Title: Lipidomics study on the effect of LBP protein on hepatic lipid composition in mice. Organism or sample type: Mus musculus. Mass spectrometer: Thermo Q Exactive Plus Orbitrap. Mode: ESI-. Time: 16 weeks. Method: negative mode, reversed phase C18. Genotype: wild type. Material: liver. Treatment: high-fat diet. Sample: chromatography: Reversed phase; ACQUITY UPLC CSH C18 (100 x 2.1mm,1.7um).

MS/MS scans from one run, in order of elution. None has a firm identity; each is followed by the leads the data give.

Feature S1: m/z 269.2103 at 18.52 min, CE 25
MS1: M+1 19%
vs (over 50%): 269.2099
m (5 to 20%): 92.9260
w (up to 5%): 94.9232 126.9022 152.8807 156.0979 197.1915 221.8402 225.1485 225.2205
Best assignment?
Ion formula C16H29O3-; adduct and structure open. This scan alone may not settle the call.

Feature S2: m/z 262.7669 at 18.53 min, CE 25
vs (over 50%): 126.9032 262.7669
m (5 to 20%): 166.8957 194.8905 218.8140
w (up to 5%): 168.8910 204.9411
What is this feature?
Reads as inorganic or metal-containing ion. Confidence 0.80.

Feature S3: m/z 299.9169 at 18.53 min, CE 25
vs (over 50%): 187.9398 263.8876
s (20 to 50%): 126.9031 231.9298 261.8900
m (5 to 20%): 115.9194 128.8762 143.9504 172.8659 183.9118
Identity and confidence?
Reads as inorganic or metal-containing ion. Confidence 0.80. The spectrum may be mixed.

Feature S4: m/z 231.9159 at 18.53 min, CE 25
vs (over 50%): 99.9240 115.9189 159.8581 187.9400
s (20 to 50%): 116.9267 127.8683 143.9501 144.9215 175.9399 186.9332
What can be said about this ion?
Reads as inorganic or metal-containing ion. Confidence 0.80. The spectrum may be mixed.

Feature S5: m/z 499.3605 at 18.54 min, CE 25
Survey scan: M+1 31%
vs (over 50%): 125.0952 187.0957 [C9H15O4-] 255.2312 [C16H31O2-] 261.1323 [C12H21O6-]
s (20 to 50%): 126.9030 243.1213 [C12H19O5-] 499.3630 [precursor]
m (5 to 20%): 283.2636 383.2875 461.1238
What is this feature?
Ion formula C28H51O7-; adduct and structure open. Confidence 1.00.

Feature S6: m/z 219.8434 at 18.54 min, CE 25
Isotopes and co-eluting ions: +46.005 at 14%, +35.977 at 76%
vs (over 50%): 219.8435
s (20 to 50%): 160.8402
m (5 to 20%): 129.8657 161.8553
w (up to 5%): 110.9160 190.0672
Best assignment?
Reads as inorganic or metal-containing ion. This scan alone may not settle the call. Confidence 0.78.

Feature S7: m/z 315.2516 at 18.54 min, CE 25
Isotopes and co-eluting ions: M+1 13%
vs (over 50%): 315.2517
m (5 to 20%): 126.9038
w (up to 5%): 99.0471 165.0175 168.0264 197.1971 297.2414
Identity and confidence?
Ion formula C18H35O4-; adduct and structure open. This scan alone may not settle the call.

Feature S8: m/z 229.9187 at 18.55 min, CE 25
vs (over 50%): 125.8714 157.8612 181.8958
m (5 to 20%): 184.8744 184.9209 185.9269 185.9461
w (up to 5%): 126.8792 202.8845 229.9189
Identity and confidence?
Reads as inorganic or metal-containing ion. Confidence 0.80. The spectrum may be mixed.

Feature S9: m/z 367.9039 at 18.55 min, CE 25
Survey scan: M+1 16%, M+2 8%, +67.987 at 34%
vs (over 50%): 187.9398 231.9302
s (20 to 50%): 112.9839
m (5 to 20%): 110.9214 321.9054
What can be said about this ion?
Reads as inorganic or metal-containing ion. Confidence 0.80.

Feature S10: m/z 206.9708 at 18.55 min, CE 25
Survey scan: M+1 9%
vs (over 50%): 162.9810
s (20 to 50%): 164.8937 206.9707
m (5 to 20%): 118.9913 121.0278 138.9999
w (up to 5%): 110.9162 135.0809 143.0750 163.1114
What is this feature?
Reads as inorganic or metal-containing ion. Confidence 0.80.

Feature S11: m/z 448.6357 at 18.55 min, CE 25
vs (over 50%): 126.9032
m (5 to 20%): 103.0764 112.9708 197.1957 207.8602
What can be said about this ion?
Reads as inorganic or metal-containing ion. Confidence 0.65.

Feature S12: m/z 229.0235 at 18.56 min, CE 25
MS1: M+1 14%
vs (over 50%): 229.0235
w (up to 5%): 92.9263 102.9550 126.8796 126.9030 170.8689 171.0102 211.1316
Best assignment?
Reads as inorganic or metal-containing ion. Confidence 0.80.

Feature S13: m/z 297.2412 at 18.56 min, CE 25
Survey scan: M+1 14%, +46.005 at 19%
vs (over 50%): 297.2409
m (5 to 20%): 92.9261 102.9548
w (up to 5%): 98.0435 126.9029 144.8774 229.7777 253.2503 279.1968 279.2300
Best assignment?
Reads as inorganic or metal-containing ion. Confidence 0.80.

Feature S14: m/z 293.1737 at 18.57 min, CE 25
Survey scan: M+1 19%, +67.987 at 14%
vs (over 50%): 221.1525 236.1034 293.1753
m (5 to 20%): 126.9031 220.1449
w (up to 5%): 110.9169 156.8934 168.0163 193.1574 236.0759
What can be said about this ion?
Tentative formulas, best first: C17H25O4- (55% of fragment height). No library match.

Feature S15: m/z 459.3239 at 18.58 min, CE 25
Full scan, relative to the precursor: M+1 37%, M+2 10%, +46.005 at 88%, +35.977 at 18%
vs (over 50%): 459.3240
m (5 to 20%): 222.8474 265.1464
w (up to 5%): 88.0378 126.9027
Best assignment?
Best ion formula, uncertain: C32H43O2-. Another ion of the same compound would help confirm this.
